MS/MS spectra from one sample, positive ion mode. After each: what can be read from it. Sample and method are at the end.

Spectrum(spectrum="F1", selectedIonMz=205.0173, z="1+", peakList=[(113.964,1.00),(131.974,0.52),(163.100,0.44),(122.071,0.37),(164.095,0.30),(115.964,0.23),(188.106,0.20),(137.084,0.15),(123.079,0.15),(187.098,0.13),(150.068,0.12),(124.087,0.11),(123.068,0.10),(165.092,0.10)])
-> Reads as iron adduct ion (FeC7H9N4+). tR 6.0 min.

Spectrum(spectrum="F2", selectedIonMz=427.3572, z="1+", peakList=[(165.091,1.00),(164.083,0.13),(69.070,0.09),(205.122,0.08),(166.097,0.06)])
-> C29H47O2+; most likely C29H46O2 as [M+H]+. No structure assigned. Class: Prenol lipids. tR 6.0 min.
Possible structures for C29H46O2 [M+H]+ (probability): CC(C)=CCCC(C)=CCCC(C)CCCC1(C)CCc2c(C)c(O)c(C)c(C)c2O1 0.49 | other 0.51
Annotated peaks: 69.070 C5H9+ | 164.083 C10H12O2+• | 165.091 C10H13O2+ | 205.122 C13H17O2+

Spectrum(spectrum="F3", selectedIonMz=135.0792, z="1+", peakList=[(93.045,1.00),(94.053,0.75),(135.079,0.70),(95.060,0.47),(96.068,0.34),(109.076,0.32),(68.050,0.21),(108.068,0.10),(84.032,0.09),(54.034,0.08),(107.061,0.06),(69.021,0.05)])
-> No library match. Formula: undetermined. Losses from the precursor: HCN to 108.068. Low-mass fragments fit 95.060 C5H7N2+, 68.050 C4H6N+. tR 6.0 min.

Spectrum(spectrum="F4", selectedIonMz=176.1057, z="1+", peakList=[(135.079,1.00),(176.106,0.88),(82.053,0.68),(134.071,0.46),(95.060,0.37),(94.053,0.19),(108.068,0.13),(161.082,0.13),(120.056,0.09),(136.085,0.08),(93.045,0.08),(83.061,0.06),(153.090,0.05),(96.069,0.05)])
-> Tentative composition C11H14NO+. The call may need more than this one scan. tR 6.0 min.

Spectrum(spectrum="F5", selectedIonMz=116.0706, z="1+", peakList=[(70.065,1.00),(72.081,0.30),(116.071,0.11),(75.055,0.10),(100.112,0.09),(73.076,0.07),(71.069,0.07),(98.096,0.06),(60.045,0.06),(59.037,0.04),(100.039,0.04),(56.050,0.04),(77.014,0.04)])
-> Likely Proline, O=C(O)C1CCCN1 (C5H9NO2, [M+H]+). Class: Carboxylic acids and derivatives. tR 6.1 min.
Possible structures for C5H9NO2 [M+H]+ (probability): Proline, O=C(O)C1CCCN1 0.71 | 2-(prop-1-enylamino)acetic acid, CC=CNCC(=O)O 0.05 | other 0.24
Annotated peaks: 56.050 C3H6N+ (loss of C2H4O2) | 60.045 C2H6NO+ (loss of C3H4O) | 70.065 C4H8N+ pyrrolinium (proline/pyrrolidine immonium) | 72.081 C4H10N+ (loss of CO2) | 100.039 C4H6NO2+ (loss of CH4) | 116.071 C5H10NO2+ (precursor)

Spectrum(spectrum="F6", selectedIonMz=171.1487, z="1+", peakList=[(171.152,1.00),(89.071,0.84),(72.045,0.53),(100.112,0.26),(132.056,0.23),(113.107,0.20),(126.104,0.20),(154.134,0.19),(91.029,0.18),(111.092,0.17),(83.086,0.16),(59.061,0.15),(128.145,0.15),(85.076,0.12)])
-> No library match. Ranked ion formulas (unconfirmed): C9H19N2O+, score 0.29. Low-mass fragments fit 113.107 C6H13N2+, 111.092 C6H11N2+, 100.112 C6H14N+, 89.071 C3H9N2O+, 85.076 C4H9N2+, 83.086 C6H11+, 72.045 C3H6NO+, 59.061 C2H7N2+. tR 6.1 min.

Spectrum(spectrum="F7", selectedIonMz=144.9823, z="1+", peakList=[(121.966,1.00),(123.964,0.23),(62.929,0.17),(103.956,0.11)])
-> Reads as inorganic or metal-containing ion. tR 6.1 min.

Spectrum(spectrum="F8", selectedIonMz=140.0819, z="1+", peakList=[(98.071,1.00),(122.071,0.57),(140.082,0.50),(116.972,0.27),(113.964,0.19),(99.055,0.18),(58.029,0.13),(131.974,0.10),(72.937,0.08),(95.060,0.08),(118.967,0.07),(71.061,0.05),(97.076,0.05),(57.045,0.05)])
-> C6H10N3O+; most likely C6H9N3O as [M+H]+. No structure assigned. tR 6.1 min.
Annotated peaks: 57.045 C2H5N2+ (loss of C4H5NO) | 58.029 C2H4NO+ (loss of C4H6N2) | 71.061 C3H7N2+ (loss of C3H3NO) | 95.060 C5H7N2+ (loss of CH3NO) | 97.076 C5H9N2+ (loss of HNCO) | 98.071 C4H8N3+ (loss of C2H2O) | 99.055 C4H7N2O+ (loss of C2H3N) | 122.071 C6H8N3+ (loss of H2O) | 140.082 C6H10N3O+ (precursor)

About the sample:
Species: Mus musculus
MS platform: Q-Exactive
Preparation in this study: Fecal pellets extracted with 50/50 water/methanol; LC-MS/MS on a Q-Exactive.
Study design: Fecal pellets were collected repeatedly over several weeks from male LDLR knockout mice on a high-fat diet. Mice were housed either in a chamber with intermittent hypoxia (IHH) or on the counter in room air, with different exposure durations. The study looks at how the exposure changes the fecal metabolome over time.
This injection: latitude and longitude as deposited: 32.84 N, 117.26 W; material: feces; time: collection 7; cage: 12; extract: 50/50 water/methanol; setting: On counter; genotype: LDLR knockout; treatment: room air control; dose: 4 weeks; medium: high-fat diet
Study: Mouse Fecal Metabolites
Keywords: Mouse, Fecal, Feces
